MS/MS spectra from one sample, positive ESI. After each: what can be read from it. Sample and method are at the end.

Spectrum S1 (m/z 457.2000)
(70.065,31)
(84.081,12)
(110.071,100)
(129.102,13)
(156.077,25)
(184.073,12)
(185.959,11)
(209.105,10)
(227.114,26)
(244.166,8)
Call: By mass alone: 156.077 C6H10N3O2+, 110.071 C5H8N3+, 70.065 C4H8N+. Commonly read as 110.071 (histidine immonium), 70.065 (proline immonium), though other structures fit. RT 17 s.

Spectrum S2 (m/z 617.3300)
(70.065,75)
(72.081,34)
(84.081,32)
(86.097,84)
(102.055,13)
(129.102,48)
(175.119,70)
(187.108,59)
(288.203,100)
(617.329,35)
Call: By mass alone: 86.097 C5H12N+, 72.081 C4H10N+, 70.065 C4H8N+. Commonly read as 86.097 (leucine or isoleucine immonium), 70.065 (proline immonium), though other structures fit. RT 58 s.

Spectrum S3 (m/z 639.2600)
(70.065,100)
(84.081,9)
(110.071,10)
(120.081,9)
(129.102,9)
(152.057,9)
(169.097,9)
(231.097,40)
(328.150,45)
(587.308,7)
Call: By mass alone: 120.081 C8H10N+, 110.071 C5H8N3+, 70.065 C4H8N+. Commonly read as 70.065 (proline immonium), though other structures fit. RT 61 s.

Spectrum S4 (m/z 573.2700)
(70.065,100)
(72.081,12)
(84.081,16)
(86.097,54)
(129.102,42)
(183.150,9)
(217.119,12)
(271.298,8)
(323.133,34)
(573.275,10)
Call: By mass alone: 86.097 C5H12N+, 84.081 C5H10N+, 70.065 C4H8N+. Commonly read as 86.097 (leucine or isoleucine immonium), 84.081 (lysine or pipecolate immonium), 70.065 (proline immonium), though other structures fit. RT 83 s.

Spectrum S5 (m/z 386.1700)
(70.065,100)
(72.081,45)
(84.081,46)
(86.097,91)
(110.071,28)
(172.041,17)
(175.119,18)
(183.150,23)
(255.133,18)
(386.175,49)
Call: Best ion formula, uncertain: C20H24N3O5+. Another ion of the same compound would help confirm this. (p = 0.81). RT 94 s.

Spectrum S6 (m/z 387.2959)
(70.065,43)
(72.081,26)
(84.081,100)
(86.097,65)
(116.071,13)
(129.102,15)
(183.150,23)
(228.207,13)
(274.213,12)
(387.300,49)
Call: Likely formula C19H38N4O4 ([M+H]+, ion C19H39N4O4+). (p = 0.80). RT 113 s.

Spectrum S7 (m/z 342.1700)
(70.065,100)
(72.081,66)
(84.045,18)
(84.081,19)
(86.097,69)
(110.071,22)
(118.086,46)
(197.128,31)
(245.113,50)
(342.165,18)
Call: Peaks explained: 118.086 C5H12NO2+, 86.097 C5H12N+, 72.081 C4H10N+, 70.065 C4H8N+. Best ion formula, uncertain: C20H24NO4+. (p = 0.66). RT 118 s.

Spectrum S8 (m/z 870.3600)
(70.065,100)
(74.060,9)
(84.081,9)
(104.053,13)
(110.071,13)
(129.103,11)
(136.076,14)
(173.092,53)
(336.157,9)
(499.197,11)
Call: By mass alone: 173.092 C7H13N2O3+, 136.076 C8H10NO+, 70.065 C4H8N+. Commonly read as 70.065 (proline immonium), though other structures fit. RT 137 s.

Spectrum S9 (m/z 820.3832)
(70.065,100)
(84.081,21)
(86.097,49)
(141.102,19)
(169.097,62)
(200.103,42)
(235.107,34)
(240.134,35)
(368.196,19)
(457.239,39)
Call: Best ion formula, uncertain: C36H54N9O13+. Another ion of the same compound would help confirm this. (p = 0.56). RT 146 s.

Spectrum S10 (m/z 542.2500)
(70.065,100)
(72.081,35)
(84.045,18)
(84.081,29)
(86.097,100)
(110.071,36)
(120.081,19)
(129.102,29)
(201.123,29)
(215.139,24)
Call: Tentative formulas, best first: C28H36N3O8+, score 0.18. By mass alone: 110.071 C5H8N3+, 86.097 C5H12N+, 70.065 C4H8N+. Commonly read as 110.071 (histidine immonium), 86.097 (leucine or isoleucine immonium), 70.065 (proline immonium), though other structures fit. RT 156 s.

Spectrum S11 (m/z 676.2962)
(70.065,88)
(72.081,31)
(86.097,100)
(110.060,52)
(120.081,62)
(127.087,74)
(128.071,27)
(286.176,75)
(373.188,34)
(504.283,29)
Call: By mass alone: 127.087 C6H11N2O+, 86.097 C5H12N+, 70.065 C4H8N+. Commonly read as 86.097 (leucine or isoleucine immonium), 70.065 (proline immonium), though other structures fit. RT 165 s.

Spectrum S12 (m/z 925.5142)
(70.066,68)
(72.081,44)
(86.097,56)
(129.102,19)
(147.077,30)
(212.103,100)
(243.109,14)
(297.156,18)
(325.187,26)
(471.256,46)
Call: By mass alone: 86.097 C5H12N+, 72.081 C4H10N+, 70.066 C4H8N+. Commonly read as 86.097 (leucine or isoleucine immonium), 70.066 (proline immonium), though other structures fit. RT 177 s.

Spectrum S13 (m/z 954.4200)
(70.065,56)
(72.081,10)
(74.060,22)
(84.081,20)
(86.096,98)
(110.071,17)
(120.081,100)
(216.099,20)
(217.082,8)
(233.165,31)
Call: By mass alone: 120.081 C8H10N+, 86.096 C5H12N+, 70.065 C4H8N+. Commonly read as 120.081 (phenylalanine immonium), 86.096 (leucine or isoleucine immonium), 70.065 (proline immonium), though other structures fit. RT 194 s.

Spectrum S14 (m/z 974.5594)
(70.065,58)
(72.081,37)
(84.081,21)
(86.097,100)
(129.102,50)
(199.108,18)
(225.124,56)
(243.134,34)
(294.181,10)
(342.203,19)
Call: Best ion formula, uncertain: C46H74N11O12+. What was isolated is the M+2 isotope of that ion. (p = 0.64). RT 221 s.

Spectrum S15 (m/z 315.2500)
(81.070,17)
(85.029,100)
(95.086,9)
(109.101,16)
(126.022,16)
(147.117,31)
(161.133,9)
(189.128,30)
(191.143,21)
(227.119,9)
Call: By mass alone: 109.101 C8H13+, 85.029 C4H5O2+, 81.070 C6H9+. RT 257 s.

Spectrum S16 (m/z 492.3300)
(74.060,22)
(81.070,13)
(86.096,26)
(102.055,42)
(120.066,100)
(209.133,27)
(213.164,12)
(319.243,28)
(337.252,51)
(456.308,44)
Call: [M+H-H2O]+ of C28H47NO7; probably Thr-CA, CC(O)C(NC(=O)CCC(C)C1CCC2C3C(O)CC4CC(O)CCC4(C)C3CC(O)C12C)C(=O)O or a near isomer. (p = 0.71). RT 263 s.

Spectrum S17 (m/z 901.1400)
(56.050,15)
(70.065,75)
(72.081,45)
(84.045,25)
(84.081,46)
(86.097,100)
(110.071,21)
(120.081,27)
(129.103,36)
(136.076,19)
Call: By mass alone: 86.097 C5H12N+, 84.081 C5H10N+, 70.065 C4H8N+. Commonly read as 86.097 (leucine or isoleucine immonium), 84.081 (lysine or pipecolate immonium), 70.065 (proline immonium), though other structures fit. RT 268 s.

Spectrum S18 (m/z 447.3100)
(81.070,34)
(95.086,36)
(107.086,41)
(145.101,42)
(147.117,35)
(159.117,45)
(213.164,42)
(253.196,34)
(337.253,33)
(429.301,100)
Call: Peaks explained: 429.301 C27H41O4+, 213.164 C16H21+, 159.117 C12H15+, 145.101 C11H13+. Likely formula C27H46O7 ([M+H-2H2O]+, ion C27H43O5+). Likely class: Steroids and steroid derivatives. (p = 0.84). RT 271 s.
Possible structures for C27H46O7 [M+H-2H2O]+ (probability): CC(CCC(=O)OCC(O)CO)C1CCC2C3C(O)CC4CC(O)CCC4(C)C3CC(O)C12C (in silico), p=14%; CC(CCC(=O)OC(CO)CO)C1CCC2C3C(O)CC4CC(O)CCC4(C)C3CC(O)C12C (in silico), p=4%; other, p=82%

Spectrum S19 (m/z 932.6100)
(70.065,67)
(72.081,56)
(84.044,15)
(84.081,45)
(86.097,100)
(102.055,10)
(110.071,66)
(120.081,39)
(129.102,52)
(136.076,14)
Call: By mass alone: 110.071 C5H8N3+, 86.097 C5H12N+, 70.065 C4H8N+. Commonly read as 110.071 (histidine immonium), 86.097 (leucine or isoleucine immonium), 70.065 (proline immonium), though other structures fit. RT 276 s.

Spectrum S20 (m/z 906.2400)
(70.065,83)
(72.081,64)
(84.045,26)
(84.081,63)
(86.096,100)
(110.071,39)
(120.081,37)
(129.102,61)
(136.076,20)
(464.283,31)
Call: By mass alone: 86.096 C5H12N+, 72.081 C4H10N+, 70.065 C4H8N+. Commonly read as 86.096 (leucine or isoleucine immonium), 70.065 (proline immonium), though other structures fit. RT 278 s.

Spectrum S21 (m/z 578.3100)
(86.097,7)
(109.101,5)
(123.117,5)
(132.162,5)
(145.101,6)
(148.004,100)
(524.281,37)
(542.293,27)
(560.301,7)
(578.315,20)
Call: Assigned ions: 560.301 C29H47NNaO6S+, 86.097 C5H12N+. Best ion formula, uncertain: C29H49NNaO7S+. (p = 0.82). RT 279 s.
Possible structures for C29H49NO7S [M+Na]+ (probability): CC(=CCCC(C)C1CCC2C3C(O)CC4CC(O)CCC4(C)C3CC(O)C12C)C(=O)NCCS(=O)(=O)O (in silico), p=10%; other, p=90%

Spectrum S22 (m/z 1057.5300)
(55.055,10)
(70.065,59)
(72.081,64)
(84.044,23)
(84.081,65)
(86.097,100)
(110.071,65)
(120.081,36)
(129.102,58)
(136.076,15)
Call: By mass alone: 110.071 C5H8N3+, 86.097 C5H12N+, 84.081 C5H10N+. Commonly read as 110.071 (histidine immonium), 86.097 (leucine or isoleucine immonium), 84.081 (lysine or pipecolate immonium), though other structures fit. RT 282 s.

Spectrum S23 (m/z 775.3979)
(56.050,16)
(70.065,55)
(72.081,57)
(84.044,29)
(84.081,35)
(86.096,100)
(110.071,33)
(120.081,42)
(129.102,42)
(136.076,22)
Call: By mass alone: 86.096 C5H12N+, 72.081 C4H10N+, 70.065 C4H8N+. Commonly read as 86.096 (leucine or isoleucine immonium), 70.065 (proline immonium), though other structures fit. RT 283 s.

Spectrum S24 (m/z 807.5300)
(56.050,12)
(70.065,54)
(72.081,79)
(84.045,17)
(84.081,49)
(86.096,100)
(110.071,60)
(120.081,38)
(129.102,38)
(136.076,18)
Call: By mass alone: 110.071 C5H8N3+, 86.096 C5H12N+, 72.081 C4H10N+. Commonly read as 110.071 (histidine immonium), 86.096 (leucine or isoleucine immonium), though other structures fit. RT 284 s.

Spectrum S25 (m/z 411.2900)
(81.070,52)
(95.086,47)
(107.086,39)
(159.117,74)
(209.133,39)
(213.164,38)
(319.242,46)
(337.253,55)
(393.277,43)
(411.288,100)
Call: Likely formula C27H42O5 ([M+H-2H2O]+, ion C27H39O3+). Likely class: Steroids and steroid derivatives. (p = 0.76). RT 287 s.

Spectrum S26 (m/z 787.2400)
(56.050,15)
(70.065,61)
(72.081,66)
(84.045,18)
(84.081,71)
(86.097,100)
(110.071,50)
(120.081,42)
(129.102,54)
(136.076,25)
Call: By mass alone: 86.097 C5H12N+, 84.081 C5H10N+, 72.081 C4H10N+. Commonly read as 86.097 (leucine or isoleucine immonium), 84.081 (lysine or pipecolate immonium), though other structures fit. RT 288 s.

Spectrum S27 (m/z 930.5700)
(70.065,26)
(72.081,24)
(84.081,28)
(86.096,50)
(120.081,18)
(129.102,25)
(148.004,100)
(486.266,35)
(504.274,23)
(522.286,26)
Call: By mass alone: 86.096 C5H12N+, 84.081 C5H10N+, 70.065 C4H8N+. Commonly read as 86.096 (leucine or isoleucine immonium), 84.081 (lysine or pipecolate immonium), 70.065 (proline immonium), though other structures fit. RT 291 s.

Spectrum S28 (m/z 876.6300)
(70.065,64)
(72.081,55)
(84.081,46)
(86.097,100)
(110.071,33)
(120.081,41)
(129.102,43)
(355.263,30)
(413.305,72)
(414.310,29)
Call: By mass alone: 86.097 C5H12N+, 72.081 C4H10N+, 70.065 C4H8N+. Commonly read as 86.097 (leucine or isoleucine immonium), 70.065 (proline immonium), though other structures fit. RT 299 s.

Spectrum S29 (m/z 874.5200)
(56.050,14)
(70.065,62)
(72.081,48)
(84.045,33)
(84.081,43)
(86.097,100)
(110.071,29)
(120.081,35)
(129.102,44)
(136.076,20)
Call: By mass alone: 86.097 C5H12N+, 72.081 C4H10N+, 70.065 C4H8N+. Commonly read as 86.097 (leucine or isoleucine immonium), 70.065 (proline immonium), though other structures fit. RT 304 s.

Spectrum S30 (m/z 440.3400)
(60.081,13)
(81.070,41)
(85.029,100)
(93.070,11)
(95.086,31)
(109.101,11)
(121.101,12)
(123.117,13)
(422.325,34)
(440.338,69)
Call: By mass alone: 95.086 C7H11+, 85.029 C4H5O2+, 81.070 C6H9+. Commonly read as 85.029 (the acylcarnitine marker), though other structures fit. RT 308 s.

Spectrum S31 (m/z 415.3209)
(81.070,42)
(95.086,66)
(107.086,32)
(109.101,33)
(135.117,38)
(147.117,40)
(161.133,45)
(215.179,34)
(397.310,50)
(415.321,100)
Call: Precursor loses H2O to 397.310. By mass alone: 161.133 C12H17+, 95.086 C7H11+, 81.070 C6H9+. RT 311 s.

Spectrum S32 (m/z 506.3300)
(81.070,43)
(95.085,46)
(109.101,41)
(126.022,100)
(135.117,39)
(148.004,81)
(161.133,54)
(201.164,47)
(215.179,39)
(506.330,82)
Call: Main product ions: 161.133 C12H17+, 126.022 C2H8NO3S+. Tentatively 3alpha,7alpha-dihydroxy-5beta-cholestan-26-oyl taurine, CC(CCCC(C)C1CCC2C3C(O)CC4CC(O)CCC4(C)C3CCC12C)C(=O)NCCS(=O)(=O)O or a related isomer (C29H51NO6S, [M+H-2H2O]+). Likely class: Steroids and steroid derivatives. (p = 0.51). RT 313 s.
Possible structures for C29H51NO6S [M+H-2H2O]+ (probability): 3alpha,7alpha-dihydroxy-5beta-cholestan-26-oyl taurine, CC(CCCC(C)C1CCC2C3C(O)CC4CC(O)CCC4(C)C3CCC12C)C(=O)NCCS(=O)(=O)O, p=39%; other, p=61%

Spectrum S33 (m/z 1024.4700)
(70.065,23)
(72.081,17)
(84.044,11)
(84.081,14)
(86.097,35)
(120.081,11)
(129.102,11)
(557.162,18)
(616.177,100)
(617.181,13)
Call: By mass alone: 86.097 C5H12N+, 72.081 C4H10N+, 70.065 C4H8N+. Commonly read as 86.097 (leucine or isoleucine immonium), 70.065 (proline immonium), though other structures fit. RT 318 s.

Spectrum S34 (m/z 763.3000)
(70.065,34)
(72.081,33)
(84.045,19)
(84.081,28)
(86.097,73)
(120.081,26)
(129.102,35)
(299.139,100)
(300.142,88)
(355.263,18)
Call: By mass alone: 86.097 C5H12N+, 72.081 C4H10N+, 70.065 C4H8N+. Commonly read as 86.097 (leucine or isoleucine immonium), 70.065 (proline immonium), though other structures fit. RT 323 s.

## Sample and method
Species: Mus musculus
Instrument: Q Exactive
Material: jejunum
Method: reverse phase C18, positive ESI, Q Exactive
Extract: methanol-water (1:1)
Title: ABX 3D Mouse Plates 1-16
Repository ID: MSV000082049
